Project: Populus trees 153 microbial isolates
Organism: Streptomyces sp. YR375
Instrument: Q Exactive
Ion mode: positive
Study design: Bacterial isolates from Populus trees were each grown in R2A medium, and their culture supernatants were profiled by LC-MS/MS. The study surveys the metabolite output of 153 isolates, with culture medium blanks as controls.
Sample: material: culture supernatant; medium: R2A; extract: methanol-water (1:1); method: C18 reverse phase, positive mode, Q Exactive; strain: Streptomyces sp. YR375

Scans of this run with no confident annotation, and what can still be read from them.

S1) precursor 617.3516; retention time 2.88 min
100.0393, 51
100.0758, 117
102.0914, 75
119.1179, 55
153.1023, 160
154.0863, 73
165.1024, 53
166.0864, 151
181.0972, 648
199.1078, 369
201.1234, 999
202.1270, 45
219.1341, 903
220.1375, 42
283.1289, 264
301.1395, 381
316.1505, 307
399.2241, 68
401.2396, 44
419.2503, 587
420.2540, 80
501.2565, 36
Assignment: Tentatively O=C1CCC(=O)N(O)CCCCCNC(=O)CCC(=O)N(O)CCCCCN(O)C(=O)CCC(=O)N(O)CCCCCN1 or a related isomer (C27H48N6O10, [M+H]+).
Peak formulas, by exact mass: 419.2503 = C18H35N4O7+; 316.1505 = C13H22N3O6+; 301.1395 = C13H21N2O6+; 283.1289 = C13H19N2O5+; 219.1341 = C9H19N2O4+; 201.1234 = C9H17N2O3+; 199.1078 = C9H15N2O3+; 181.0972 = C9H13N2O2+; 166.0864 = C9H12NO2+; 165.1024 = C9H13N2O+; 154.0863 = C8H12NO2+; 153.1023 = C8H13N2O+; 119.1179 = C5H15N2O+; 102.0914 = C5H12NO+; 100.0758 = C5H10NO+; 100.0393 = C4H6NO2+

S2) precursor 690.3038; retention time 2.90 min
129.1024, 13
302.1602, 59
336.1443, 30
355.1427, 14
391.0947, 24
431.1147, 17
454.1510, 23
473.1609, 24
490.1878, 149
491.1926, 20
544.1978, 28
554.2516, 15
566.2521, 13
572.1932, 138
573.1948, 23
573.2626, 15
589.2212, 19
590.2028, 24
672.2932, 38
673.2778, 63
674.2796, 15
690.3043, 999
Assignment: Precursor loses NH3 to 673.2778, H2O to 672.2932. Small ions: 129.1024 C6H13N2O+.

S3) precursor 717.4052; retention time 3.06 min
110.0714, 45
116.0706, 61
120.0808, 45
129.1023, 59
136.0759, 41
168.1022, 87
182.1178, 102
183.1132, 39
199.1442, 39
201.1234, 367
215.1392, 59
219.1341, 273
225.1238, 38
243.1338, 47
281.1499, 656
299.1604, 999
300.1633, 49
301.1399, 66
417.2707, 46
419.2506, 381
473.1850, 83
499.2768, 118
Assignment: Small ions: 129.1023 C6H13N2O+, 116.0706 C5H10NO2+.

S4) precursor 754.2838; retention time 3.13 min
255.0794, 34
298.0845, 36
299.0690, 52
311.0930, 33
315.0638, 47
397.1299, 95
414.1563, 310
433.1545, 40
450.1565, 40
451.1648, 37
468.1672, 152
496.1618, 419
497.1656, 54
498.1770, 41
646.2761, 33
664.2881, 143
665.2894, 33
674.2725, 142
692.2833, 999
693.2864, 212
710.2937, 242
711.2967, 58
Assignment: Precursor loses CO2 to 710.2937. Tentative formulas, best first: C38H48N3O9S2+ 0.22.

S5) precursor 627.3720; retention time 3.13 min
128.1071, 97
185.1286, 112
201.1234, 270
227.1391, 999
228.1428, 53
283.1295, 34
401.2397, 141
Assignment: Ion formula probably C29H51N6O9+. A better scan would help confirm this.
Peak formulas, by exact mass: 401.2397 = C18H33N4O6+; 227.1391 = C11H19N2O3+; 201.1234 = C9H17N2O3+; 185.1286 = C9H17N2O2+; 128.1071 = C7H14NO+

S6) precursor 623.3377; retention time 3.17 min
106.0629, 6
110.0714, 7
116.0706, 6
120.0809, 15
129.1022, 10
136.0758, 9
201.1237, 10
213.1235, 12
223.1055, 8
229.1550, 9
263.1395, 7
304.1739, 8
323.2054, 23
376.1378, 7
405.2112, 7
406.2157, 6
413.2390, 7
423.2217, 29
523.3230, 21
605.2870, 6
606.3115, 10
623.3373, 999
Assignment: Tentatively deferrioxamine E, O=C1CCC(O)=NCCCCCN(O)C(=O)CCC(O)=NCCCCCN(O)C(=O)CCC(O)=NCCCCCN1O (C27H48N6O9, [M+Na]+). Likely class: Macrolactams.
Candidates for C27H48N6O9 [M+Na]+, with the chance of each: deferrioxamine E, O=C1CCC(O)=NCCCCCN(O)C(=O)CCC(O)=NCCCCCN(O)C(=O)CCC(O)=NCCCCCN1O (0.62); not listed (0.38)
Peak formulas, by exact mass: 623.3373 = C27H48N6NaO9+ (precursor); 606.3115 = C27H45N5NaO9+; 406.2157 = C15H33N3NaO8+; 376.1378 = C17H23NNaO7+; 323.2054 = C14H28N4NaO3+; 263.1395 = C14H19N2O3+; 229.1550 = C11H21N2O3+; 223.1055 = C9H16N2NaO3+; 213.1235 = C10H17N2O3+; 201.1237 = C9H17N2O3+; 136.0758 = C8H10NO+; 129.1022 = C6H13N2O+; 120.0809 = C8H10N+; 116.0706 = C5H10NO2+; 110.0714 = C5H8N3+; 106.0629 = C5H9NNa+

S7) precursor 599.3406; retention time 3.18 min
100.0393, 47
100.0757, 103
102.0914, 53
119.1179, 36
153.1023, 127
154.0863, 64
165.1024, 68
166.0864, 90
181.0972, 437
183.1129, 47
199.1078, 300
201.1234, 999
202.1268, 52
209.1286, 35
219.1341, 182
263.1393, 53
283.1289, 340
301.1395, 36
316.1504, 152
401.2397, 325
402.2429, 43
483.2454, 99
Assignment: Likely formula C27H46N6O9 ([M+H]+, ion C27H47N6O9+). Likely class: Macrolactams.
Candidates for C27H46N6O9 [M+H]+, with the chance of each: O=C1CCC(=O)N(O)CCCCCNC(=O)CCC(=O)N(O)CCCCCNC(=O)CCC(=O)N(O)CCCC=CN1 (in silico) (0.15); not listed (0.85)
Peak formulas, by exact mass: 483.2454 = C22H35N4O8+; 401.2397 = C18H33N4O6+; 316.1504 = C13H22N3O6+; 283.1289 = C13H19N2O5+; 263.1393 = C14H19N2O3+; 219.1341 = C9H19N2O4+; 201.1234 = C9H17N2O3+; 199.1078 = C9H15N2O3+; 183.1129 = C9H15N2O2+; 181.0972 = C9H13N2O2+; 166.0864 = C9H12NO2+; 165.1024 = C9H13N2O+; 154.0863 = C8H12NO2+; 153.1023 = C8H13N2O+; 102.0914 = C5H12NO+; 100.0757 = C5H10NO+; 100.0393 = C4H6NO2+

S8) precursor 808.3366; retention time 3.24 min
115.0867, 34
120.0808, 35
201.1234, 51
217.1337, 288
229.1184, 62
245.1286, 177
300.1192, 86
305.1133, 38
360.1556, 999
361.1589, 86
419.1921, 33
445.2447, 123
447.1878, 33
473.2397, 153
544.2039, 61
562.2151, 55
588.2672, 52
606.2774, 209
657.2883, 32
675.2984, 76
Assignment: Likely formula C35H49N7O15 ([M+H]+, ion C35H50N7O15+).
Peak formulas, by exact mass: 300.1192 = C12H18N3O6+; 245.1286 = C14H17N2O2+; 229.1184 = C10H17N2O4+; 217.1337 = C13H17N2O+; 201.1234 = C9H17N2O3+

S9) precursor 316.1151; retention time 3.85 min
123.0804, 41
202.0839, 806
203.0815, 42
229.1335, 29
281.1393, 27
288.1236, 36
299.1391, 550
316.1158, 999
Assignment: Ion formula probably C15H19NNaO5+.
Peak formulas, by exact mass: 316.1158 = C15H19NNaO5+ (precursor); 202.0839 = C10H13NNaO2+; 123.0804 = C8H11O+

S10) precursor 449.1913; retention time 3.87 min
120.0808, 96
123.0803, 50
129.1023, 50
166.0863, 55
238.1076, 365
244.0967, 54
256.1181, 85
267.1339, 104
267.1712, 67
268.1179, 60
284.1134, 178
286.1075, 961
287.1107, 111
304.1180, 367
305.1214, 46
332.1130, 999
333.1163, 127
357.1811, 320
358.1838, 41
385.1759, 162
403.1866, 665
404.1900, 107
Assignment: Likely formula C22H28N2O8 ([M+H]+, ion C22H29N2O8+).
Peak formulas, by exact mass: 403.1866 = C21H27N2O6+; 385.1759 = C21H25N2O5+; 357.1811 = C20H25N2O4+; 332.1130 = C17H18NO6+; 304.1180 = C16H18NO5+; 286.1075 = C16H16NO4+; 284.1134 = C13H18NO6+; 268.1179 = C13H18NO5+; 267.1712 = C14H23N2O3+; 267.1339 = C13H19N2O4+; 256.1181 = C12H18NO5+; 244.0967 = C14H14NO3+; 238.1076 = C12H16NO4+; 166.0863 = C9H12NO2+; 129.1023 = C6H13N2O+; 123.0803 = C8H11O+; 120.0808 = C8H10N+

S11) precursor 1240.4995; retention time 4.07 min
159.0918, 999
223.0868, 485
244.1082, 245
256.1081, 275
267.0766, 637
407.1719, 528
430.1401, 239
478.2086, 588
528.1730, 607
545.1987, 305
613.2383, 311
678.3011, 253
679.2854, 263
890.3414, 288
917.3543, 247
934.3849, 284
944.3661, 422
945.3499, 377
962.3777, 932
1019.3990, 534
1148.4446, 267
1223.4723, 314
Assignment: Precursor loses NH3 to 1223.4723. Small ions: 159.0918 C10H11N2+.

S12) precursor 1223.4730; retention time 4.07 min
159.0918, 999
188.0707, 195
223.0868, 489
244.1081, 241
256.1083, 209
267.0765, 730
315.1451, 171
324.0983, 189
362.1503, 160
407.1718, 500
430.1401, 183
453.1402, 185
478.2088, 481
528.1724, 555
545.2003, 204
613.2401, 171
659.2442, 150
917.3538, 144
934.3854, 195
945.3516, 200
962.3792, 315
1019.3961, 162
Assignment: Small ions: 159.0918 C10H11N2+.

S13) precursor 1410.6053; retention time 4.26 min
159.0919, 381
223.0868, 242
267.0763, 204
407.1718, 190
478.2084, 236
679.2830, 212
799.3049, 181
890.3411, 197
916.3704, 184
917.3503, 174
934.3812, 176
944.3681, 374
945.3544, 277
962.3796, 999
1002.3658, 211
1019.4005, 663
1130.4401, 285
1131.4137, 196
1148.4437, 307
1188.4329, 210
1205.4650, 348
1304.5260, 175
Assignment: Small ions: 159.0919 C10H11N2+.

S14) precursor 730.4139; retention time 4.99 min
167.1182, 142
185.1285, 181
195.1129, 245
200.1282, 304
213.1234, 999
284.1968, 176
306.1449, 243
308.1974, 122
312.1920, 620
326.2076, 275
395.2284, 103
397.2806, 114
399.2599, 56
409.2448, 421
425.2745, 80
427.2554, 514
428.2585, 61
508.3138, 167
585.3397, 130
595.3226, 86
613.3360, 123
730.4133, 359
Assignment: Likely formula C36H55N7O9 ([M+H]+, ion C36H56N7O9+).
Peak formulas, by exact mass: 730.4133 = C36H56N7O9+ (precursor); 595.3226 = C31H43N6O6+; 585.3397 = C30H45N6O6+; 508.3138 = C25H42N5O6+; 427.2554 = C20H35N4O6+; 326.2076 = C16H28N3O4+; 312.1920 = C15H26N3O4+; 308.1974 = C16H26N3O3+; 306.1449 = C15H20N3O4+; 284.1968 = C14H26N3O3+; 213.1234 = C10H17N2O3+; 200.1282 = C10H18NO3+; 195.1129 = C10H15N2O2+; 185.1285 = C9H17N2O2+; 167.1182 = C9H15N2O+

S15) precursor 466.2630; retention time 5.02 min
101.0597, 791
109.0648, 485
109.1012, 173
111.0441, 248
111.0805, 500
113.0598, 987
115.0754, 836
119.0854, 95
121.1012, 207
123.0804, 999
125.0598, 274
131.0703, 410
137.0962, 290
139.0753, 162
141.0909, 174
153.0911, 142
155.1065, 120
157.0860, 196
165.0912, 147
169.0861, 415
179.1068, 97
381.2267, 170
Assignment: Likely formula C21H36O10 ([M+NH4]+, ion C21H40NO10+).
Peak formulas, by exact mass: 179.1068 = C11H15O2+; 169.0861 = C9H13O3+; 165.0912 = C10H13O2+; 157.0860 = C8H13O3+; 155.1065 = C9H15O2+; 153.0911 = C9H13O2+; 141.0909 = C8H13O2+; 139.0753 = C8H11O2+; 137.0962 = C9H13O+; 131.0703 = C6H11O3+; 125.0598 = C7H9O2+; 123.0804 = C8H11O+; 121.1012 = C9H13+; 119.0854 = C9H11+; 115.0754 = C6H11O2+; 113.0598 = C6H9O2+; 111.0805 = C7H11O+; 111.0441 = C6H7O2+; 109.1012 = C8H13+; 109.0648 = C7H9O+; 101.0597 = C5H9O2+

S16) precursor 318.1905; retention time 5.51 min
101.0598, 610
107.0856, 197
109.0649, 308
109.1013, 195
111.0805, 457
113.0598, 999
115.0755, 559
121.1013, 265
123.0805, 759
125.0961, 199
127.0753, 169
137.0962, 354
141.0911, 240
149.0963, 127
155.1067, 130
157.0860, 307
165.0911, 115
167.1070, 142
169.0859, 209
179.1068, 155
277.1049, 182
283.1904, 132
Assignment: Likely formula C15H24O6 ([M+NH4]+, ion C15H28NO6+).
Peak formulas, by exact mass: 169.0859 = C9H13O3+; 167.1070 = C10H15O2+; 165.0911 = C10H13O2+; 157.0860 = C8H13O3+; 155.1067 = C9H15O2+; 149.0963 = C10H13O+; 141.0911 = C8H13O2+; 137.0962 = C9H13O+; 127.0753 = C7H11O2+; 125.0961 = C8H13O+; 123.0805 = C8H11O+; 121.1013 = C9H13+; 115.0755 = C6H11O2+; 113.0598 = C6H9O2+; 111.0805 = C7H11O+; 109.1013 = C8H13+; 109.0649 = C7H9O+; 107.0856 = C8H11+; 101.0598 = C5H9O2+

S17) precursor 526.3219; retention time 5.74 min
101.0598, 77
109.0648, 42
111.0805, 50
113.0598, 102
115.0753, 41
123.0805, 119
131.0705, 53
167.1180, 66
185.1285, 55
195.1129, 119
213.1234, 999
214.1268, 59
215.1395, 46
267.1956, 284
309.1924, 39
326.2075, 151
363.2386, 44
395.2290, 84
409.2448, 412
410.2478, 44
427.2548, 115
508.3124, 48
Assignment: Small ions: 167.1180 C9H15N2O+, 131.0705 C6H11O3+, 123.0805 C8H11O+, 113.0598 C6H9O2+, 101.0598 C5H9O2+.

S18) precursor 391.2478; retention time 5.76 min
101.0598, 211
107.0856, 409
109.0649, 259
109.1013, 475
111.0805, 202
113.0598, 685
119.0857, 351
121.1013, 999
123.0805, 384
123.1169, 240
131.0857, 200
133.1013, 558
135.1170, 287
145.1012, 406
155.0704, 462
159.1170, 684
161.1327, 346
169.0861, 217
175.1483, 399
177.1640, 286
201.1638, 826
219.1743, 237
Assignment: Tentative formulas, best first: C23H35O5+ 0.89. If C23H35O5+: assigned ions: 219.1743 C15H23O+, 201.1638 C15H21+, 177.1640 C13H21+, 175.1483 C13H19+, 169.0861 C9H13O3+, 161.1327 C12H17+, 159.1170 C12H15+, 155.0704 C8H11O3+, 145.1012 C11H13+, 135.1170 C10H15+, 133.1013 C10H13+, 131.0857 C10H11+, 123.1169 C9H15+, 123.0805 C8H11O+, 121.1013 C9H13+, 119.0857 C9H11+, 113.0598 C6H9O2+, 111.0805 C7H11O+, 109.1013 C8H13+, 109.0649 C7H9O+, 107.0856 C8H11+, 101.0598 C5H9O2+.

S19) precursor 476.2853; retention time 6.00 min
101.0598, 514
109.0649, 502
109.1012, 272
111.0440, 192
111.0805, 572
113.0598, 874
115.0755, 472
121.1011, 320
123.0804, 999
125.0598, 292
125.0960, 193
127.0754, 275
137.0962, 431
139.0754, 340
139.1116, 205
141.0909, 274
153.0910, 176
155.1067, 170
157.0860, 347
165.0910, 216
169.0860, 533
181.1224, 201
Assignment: Likely formula C23H38O9 ([M+NH4]+, ion C23H42NO9+).
Peak formulas, by exact mass: 181.1224 = C11H17O2+; 169.0860 = C9H13O3+; 165.0910 = C10H13O2+; 157.0860 = C8H13O3+; 155.1067 = C9H15O2+; 153.0910 = C9H13O2+; 141.0909 = C8H13O2+; 139.1116 = C9H15O+; 139.0754 = C8H11O2+; 137.0962 = C9H13O+; 127.0754 = C7H11O2+; 125.0960 = C8H13O+; 125.0598 = C7H9O2+; 123.0804 = C8H11O+; 121.1011 = C9H13+; 115.0755 = C6H11O2+; 113.0598 = C6H9O2+; 111.0805 = C7H11O+; 111.0440 = C6H7O2+; 109.1012 = C8H13+; 109.0649 = C7H9O+; 101.0598 = C5H9O2+

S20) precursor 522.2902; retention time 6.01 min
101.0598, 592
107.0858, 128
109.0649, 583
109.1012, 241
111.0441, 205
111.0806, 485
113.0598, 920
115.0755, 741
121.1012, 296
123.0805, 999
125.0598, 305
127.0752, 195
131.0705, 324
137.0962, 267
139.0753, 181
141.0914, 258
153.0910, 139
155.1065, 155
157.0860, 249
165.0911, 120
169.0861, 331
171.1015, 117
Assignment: Likely formula C24H40O11 ([M+NH4]+, ion C24H44NO11+).
Peak formulas, by exact mass: 171.1015 = C9H15O3+; 169.0861 = C9H13O3+; 165.0911 = C10H13O2+; 157.0860 = C8H13O3+; 155.1065 = C9H15O2+; 153.0910 = C9H13O2+; 141.0914 = C8H13O2+; 139.0753 = C8H11O2+; 137.0962 = C9H13O+; 131.0705 = C6H11O3+; 127.0752 = C7H11O2+; 125.0598 = C7H9O2+; 123.0805 = C8H11O+; 121.1012 = C9H13+; 115.0755 = C6H11O2+; 113.0598 = C6H9O2+; 111.0806 = C7H11O+; 111.0441 = C6H7O2+; 109.1012 = C8H13+; 109.0649 = C7H9O+; 107.0858 = C8H11+; 101.0598 = C5H9O2+

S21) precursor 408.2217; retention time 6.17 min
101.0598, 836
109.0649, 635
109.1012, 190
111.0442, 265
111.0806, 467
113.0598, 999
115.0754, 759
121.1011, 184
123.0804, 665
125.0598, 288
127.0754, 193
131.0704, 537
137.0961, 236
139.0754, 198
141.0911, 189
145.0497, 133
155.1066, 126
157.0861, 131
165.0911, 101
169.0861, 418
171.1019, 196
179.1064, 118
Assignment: Likely formula C18H30O9 ([M+NH4]+, ion C18H34NO9+).
Peak formulas, by exact mass: 179.1064 = C11H15O2+; 171.1019 = C9H15O3+; 169.0861 = C9H13O3+; 165.0911 = C10H13O2+; 157.0861 = C8H13O3+; 155.1066 = C9H15O2+; 145.0497 = C6H9O4+; 141.0911 = C8H13O2+; 139.0754 = C8H11O2+; 137.0961 = C9H13O+; 131.0704 = C6H11O3+; 127.0754 = C7H11O2+; 125.0598 = C7H9O2+; 123.0804 = C8H11O+; 121.1011 = C9H13+; 115.0754 = C6H11O2+; 113.0598 = C6H9O2+; 111.0806 = C7H11O+; 111.0442 = C6H7O2+; 109.1012 = C8H13+; 109.0649 = C7H9O+; 101.0598 = C5H9O2+

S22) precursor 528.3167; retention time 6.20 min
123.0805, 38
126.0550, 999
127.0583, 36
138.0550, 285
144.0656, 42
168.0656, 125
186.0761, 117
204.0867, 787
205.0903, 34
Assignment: Tentative formulas, best first: C27H46NO9+ 0.83. If C27H46NO9+: main product ions: 204.0867 C8H14NO5+, 186.0761 C8H12NO4+, 168.0656 C8H10NO3+, 144.0656 C6H10NO3+, 138.0550 C7H8NO2+, 126.0550 C6H8NO2+.
